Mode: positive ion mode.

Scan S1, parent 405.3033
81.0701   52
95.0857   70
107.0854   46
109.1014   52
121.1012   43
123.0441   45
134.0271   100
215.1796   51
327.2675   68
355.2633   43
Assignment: By mass alone: 109.1014 C8H13+, 107.0854 C8H11+, 95.0857 C7H11+, 81.0701 C6H9+. No formula scored well. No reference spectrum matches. Eluted at 310 s.

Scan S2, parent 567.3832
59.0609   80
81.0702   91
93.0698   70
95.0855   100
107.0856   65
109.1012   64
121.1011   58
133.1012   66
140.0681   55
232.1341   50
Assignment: By mass alone: 109.1012 C8H13+, 107.0856 C8H11+, 95.0855 C7H11+, 93.0698 C7H9+, 81.0702 C6H9+, 59.0609 C2H7N2+. No formula scored well. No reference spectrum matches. Eluted at 307 s.

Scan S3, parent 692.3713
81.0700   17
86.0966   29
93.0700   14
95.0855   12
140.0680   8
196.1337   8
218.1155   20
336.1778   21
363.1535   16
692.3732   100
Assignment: Likely formula C33H55N3O11 ([M+Na]+, ion C33H55N3NaO11+). Likely class: Peptidomimetics. This scan alone may not settle the call. (p = 0.85). Eluted at 309 s.
Annotated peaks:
81.0700 = C6H9+
86.0966 = C5H12N+
93.0700 = C7H9+
95.0855 = C7H11+
140.0680 = C5H11NNaO2+
196.1337 = C11H18NO2+
218.1155 = C11H17NNaO2+
692.3732 = precursor
Structure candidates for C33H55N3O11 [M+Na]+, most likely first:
CC(C)C1OC(=O)C(C(C)C)N(C)C(=O)C(C(C)C)OC(=O)C(C(C)C(=O)O)N(C)C(=O)C(C(C)C)OC(=O)C(C(C)C)N(C)C1=O (in silico), p=11%
CC(C)C1OC(=O)C(C(C)C)N(C)C(=O)C(C(C)C)OC(=O)C(C(C)C)N(C)C(=O)C(C(C)C(=O)O)OC(=O)C(C(C)C)N(C)C1=O (in silico), p=5%
other, p=84%

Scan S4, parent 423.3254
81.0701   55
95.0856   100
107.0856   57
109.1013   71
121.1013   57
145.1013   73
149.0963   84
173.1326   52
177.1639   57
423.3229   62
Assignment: By mass alone: 173.1326 C13H17+, 145.1013 C11H13+, 109.1013 C8H13+, 107.0856 C8H11+, 95.0856 C7H11+, 81.0701 C6H9+. No formula scored well. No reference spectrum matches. Eluted at 304 s.

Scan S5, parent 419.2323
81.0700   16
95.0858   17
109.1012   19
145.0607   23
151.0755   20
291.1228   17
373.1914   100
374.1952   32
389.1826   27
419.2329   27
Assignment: Losses from the precursor: C2H6O to 373.1914. By mass alone: 109.1012 C8H13+, 95.0858 C7H11+, 81.0700 C6H9+. No formula scored well. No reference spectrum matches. Eluted at 302 s.

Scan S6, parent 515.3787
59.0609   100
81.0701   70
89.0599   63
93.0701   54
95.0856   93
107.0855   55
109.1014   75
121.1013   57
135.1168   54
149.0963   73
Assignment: By mass alone: 135.1168 C10H15+, 109.1014 C8H13+, 107.0855 C8H11+, 95.0856 C7H11+, 93.0701 C7H9+, 89.0599 C4H9O2+, 81.0701 C6H9+, 59.0609 C2H7N2+. Commonly read as 89.0599 (polyethylene glycol unit), though other structures fit. No formula scored well. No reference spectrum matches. Eluted at 306 s.

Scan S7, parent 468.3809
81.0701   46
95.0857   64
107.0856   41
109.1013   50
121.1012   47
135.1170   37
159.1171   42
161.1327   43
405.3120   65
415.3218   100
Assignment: Ion formula probably C31H50NO2+. This ion alone may not settle the call. (p = 0.64). Eluted at 295 s.
Annotated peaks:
81.0701 = C6H9+
95.0857 = C7H11+
107.0856 = C8H11+
109.1013 = C8H13+
135.1170 = C10H15+
159.1171 = C12H15+
161.1327 = C12H17+

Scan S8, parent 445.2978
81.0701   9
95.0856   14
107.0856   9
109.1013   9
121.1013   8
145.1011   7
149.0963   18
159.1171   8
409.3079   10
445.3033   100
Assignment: By mass alone: 159.1171 C12H15+, 145.1011 C11H13+, 109.1013 C8H13+, 107.0856 C8H11+, 95.0856 C7H11+, 81.0701 C6H9+. No formula scored well. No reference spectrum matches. Eluted at 293 s.

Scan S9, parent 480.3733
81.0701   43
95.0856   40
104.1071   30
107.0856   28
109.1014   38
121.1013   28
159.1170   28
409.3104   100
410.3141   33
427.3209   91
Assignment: By mass alone: 159.1170 C12H15+, 109.1014 C8H13+, 107.0856 C8H11+, 104.1071 C5H14NO+, 95.0856 C7H11+, 81.0701 C6H9+. Commonly read as 104.1071 (choline), though other structures fit. No formula scored well. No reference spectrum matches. Eluted at 303 s.

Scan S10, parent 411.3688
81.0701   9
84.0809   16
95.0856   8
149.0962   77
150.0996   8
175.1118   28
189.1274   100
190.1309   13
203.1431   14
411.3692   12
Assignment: By mass alone: 95.0856 C7H11+, 84.0809 C5H10N+, 81.0701 C6H9+. Commonly read as 84.0809 (lysine or pipecolate immonium), though other structures fit. No formula scored well. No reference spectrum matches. Eluted at 309 s.

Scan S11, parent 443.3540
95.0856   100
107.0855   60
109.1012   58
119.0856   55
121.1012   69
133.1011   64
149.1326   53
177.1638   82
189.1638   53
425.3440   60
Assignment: Likely formula C29H46O3 ([M+H]+, ion C29H47O3+). (p = 0.87). Eluted at 296 s.
Annotated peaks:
95.0856 = C7H11+
107.0855 = C8H11+
109.1012 = C8H13+
119.0856 = C9H11+
149.1326 = C11H17+
177.1638 = C13H21+
189.1638 = C14H21+
425.3440 = C29H45O2+ (H2O lost)

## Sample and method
Sample origin: Mus musculus
Acquired on: Q Exactive
Study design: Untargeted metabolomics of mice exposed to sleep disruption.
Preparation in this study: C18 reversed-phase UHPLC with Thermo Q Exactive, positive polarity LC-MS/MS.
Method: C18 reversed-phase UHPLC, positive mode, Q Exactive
Treatment: sleep disruption (group not specified)
Strain: C57BL/6N
Dataset: ONR MouseStudy
Tags: Sleep disruption
